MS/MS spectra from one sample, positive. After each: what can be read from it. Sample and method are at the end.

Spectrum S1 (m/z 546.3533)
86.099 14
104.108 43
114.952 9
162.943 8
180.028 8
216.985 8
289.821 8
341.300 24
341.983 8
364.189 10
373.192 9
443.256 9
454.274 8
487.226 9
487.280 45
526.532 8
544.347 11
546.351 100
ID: A weak lead: LPC 18:0, C26H54NO7P, [M+Na]+. RT = 9.2 min

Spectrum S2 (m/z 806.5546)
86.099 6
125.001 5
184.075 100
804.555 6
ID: Ion formula probably C42H81NO11P+. RT = 9.1 min

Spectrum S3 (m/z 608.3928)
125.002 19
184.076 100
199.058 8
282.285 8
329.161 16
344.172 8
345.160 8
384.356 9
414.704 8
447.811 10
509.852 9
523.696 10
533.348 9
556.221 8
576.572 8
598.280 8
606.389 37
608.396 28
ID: Ion formula probably C30H59NO9P+. Likely class: Glycerophospholipids. RT = 8.9 min.
Assigned peaks: 184.076 C12H10NO+; 608.396 C30H59NO9P+ precursor

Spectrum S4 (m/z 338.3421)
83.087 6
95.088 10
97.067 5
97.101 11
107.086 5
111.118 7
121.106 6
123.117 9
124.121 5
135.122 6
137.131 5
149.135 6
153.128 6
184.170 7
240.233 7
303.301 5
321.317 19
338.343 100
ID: Ion formula C22H44NO+; adduct and structure open. RT = 9.2 min

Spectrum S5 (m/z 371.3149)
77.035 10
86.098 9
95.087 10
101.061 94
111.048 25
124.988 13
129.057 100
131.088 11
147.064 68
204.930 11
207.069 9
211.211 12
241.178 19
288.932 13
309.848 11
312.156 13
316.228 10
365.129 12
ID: Ion formula C22H43O4+; adduct and structure open. RT = 8.9 min

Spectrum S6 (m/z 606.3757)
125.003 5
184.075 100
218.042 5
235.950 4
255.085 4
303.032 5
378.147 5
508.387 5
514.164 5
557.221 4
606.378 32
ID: Ion formula probably C30H57NO9P+. Likely class: Glycerophospholipids. RT = 9.0 min.
Assigned peaks: 184.075 C12H10NO+; 218.042 C4H13NO7P+; 255.085 C12H15O6+; 606.378 C30H57NO9P+ precursor

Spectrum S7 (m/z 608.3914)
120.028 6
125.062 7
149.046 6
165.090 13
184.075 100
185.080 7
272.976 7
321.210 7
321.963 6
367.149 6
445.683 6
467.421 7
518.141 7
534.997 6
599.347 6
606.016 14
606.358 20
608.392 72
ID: C30H59NO9P+; most likely C30H58NO9P as [M+H]+. No structure assigned. Likely class: Glycerophospholipids. RT = 9.6 min.
Assigned peaks: 120.028 C3H6NO4+; 184.075 C12H10NO+; 608.392 C30H59NO9P+ precursor

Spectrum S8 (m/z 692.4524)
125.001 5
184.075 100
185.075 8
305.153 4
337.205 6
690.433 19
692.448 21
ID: Ion formula probably C35H67NO10P+. RT = 9.5 min.
Assigned peaks: 184.075 C12H10NO+; 305.153 C21H21O2+; 692.448 C35H67NO10P+ precursor

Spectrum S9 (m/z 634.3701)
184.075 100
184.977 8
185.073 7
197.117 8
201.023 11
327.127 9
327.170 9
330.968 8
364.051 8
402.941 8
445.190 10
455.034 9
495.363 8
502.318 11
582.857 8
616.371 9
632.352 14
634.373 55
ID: Ion formula probably C31H57NO10P+. RT = 8.9 min.
Assigned peaks: 184.075 C12H10NO+; 197.117 C11H17O3+; 502.318 C29H44NO6+; 634.373 C31H57NO10P+ precursor

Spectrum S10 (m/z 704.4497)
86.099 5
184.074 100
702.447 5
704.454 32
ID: Probably PC 28:3;O2, C36H66NO10P, as [M+H]+. RT = 9.6 min.
Assigned peaks: 184.074 C5H15NO4P+

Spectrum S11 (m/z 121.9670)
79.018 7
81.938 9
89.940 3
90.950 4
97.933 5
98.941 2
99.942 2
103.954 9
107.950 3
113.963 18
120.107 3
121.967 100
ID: Reads as inorganic or metal-containing ion. RT = 9.2 min

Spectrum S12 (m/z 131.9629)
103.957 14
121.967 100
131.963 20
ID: Reads as inorganic or metal-containing ion. RT = 9.5 min

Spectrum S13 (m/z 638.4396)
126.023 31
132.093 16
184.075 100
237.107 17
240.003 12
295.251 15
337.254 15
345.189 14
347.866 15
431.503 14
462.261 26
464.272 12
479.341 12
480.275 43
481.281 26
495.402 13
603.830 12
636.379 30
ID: Ion formula probably C32H65NO9P+. RT = 9.1 min

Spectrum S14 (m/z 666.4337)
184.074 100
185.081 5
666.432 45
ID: C33H65NO10P+; most likely C33H64NO10P as [M+H]+. No structure assigned. Likely class: Glycerophospholipids. RT = 9.2 min.
Assigned peaks: 184.074 C5H15NO4P+; 185.081 C9H13O4+; 666.432 C33H65NO10P+ precursor

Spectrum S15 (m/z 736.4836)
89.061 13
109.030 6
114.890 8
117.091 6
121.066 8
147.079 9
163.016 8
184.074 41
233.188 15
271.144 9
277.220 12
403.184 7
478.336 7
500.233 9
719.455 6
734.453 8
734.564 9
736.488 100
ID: Precursor loses NH3 to 719.455. RT = 9.2 min

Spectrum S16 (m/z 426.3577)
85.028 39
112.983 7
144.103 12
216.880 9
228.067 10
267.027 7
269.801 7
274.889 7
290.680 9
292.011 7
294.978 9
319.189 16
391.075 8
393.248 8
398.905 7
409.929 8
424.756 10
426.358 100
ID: Ion formula probably C25H48NO4+. RT = 9.1 min

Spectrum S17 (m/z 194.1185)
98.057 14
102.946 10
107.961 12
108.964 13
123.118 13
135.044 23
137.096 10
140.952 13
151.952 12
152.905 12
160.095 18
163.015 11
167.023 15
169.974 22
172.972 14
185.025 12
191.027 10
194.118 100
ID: Ion formula probably C11H16NO2+. A better scan would help confirm this. Some main peaks are unassigned, so the spectrum may be mixed. RT = 9.5 min

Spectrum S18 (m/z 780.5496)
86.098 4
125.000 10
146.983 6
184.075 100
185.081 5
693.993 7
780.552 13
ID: C44H79NO8P+; most likely C44H78NO8P as [M+H]+. No structure assigned. Likely class: Glycerophospholipids. A better scan would help confirm this. RT = 9.5 min.
Assigned peaks: 125.000 C2H6O4P+; 146.983 C4H4O4P+; 184.075 C12H10NO+; 780.552 C44H79NO8P+ precursor

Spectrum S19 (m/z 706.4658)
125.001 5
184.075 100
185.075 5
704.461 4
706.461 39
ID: C36H69NO10P+; most likely C36H68NO10P as [M+H]+. No structure assigned. Likely class: Glycerophospholipids. A better scan would help confirm this. RT = 9.3 min.
Assigned peaks: 184.075 C12H10NO+; 706.461 C36H69NO10P+ precursor

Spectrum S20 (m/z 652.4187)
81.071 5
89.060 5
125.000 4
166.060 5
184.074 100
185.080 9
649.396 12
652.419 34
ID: A weak lead: PS 26:0, C32H62NO10P, [M+H]+. RT = 9.0 min.
Assigned peaks: 89.060 C4H9O2+; 125.000 C2H6O4P+; 184.074 C5H15NO4P+

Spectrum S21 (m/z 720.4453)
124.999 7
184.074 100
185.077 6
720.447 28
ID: Probably PC 28:3;O3, C36H66NO11P, as [M+H]+. RT = 9.2 min.
Assigned peaks: 124.999 C2H6O4P+; 184.074 C5H15NO4P+; 720.447 C36H67NO11P+ precursor

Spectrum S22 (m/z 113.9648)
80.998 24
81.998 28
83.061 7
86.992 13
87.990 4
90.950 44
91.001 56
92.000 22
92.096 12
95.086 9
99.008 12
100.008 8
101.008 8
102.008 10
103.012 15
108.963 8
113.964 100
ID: Unknown. RT = 9.1 min

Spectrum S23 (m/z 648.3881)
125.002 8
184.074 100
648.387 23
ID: A weak lead: PC 24:3;O2, C32H58NO10P, [M+H]+. RT = 9.0 min.
Assigned peaks: 184.074 C5H15NO4P+; 648.387 C32H59NO10P+ precursor

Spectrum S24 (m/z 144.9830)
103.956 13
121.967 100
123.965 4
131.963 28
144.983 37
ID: Ion formula probably C5H2N2NaS+. The call may need more than this one scan. Some main peaks are unassigned, so the spectrum may be mixed. RT = 9.1 min

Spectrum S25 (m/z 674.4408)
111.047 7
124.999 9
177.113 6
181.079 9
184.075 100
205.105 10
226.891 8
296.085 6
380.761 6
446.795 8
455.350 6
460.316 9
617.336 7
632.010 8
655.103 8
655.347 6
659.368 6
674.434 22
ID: Probably PS 29:1, C35H66NO10P, as [M+H-H2O]+. RT = 9.3 min.
Assigned peaks: 124.999 C2H6O4P+; 184.075 C12H10NO+; 455.350 C23H52O6P+; 674.434 C35H65NO9P+ precursor

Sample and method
Organism: Mus musculus
Mass spectrometer: maXis 4G
Preparation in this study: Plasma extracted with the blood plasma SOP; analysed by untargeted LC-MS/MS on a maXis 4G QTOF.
Run details: group: germ-free mouse
Data set: Nobel twin study blood plasma
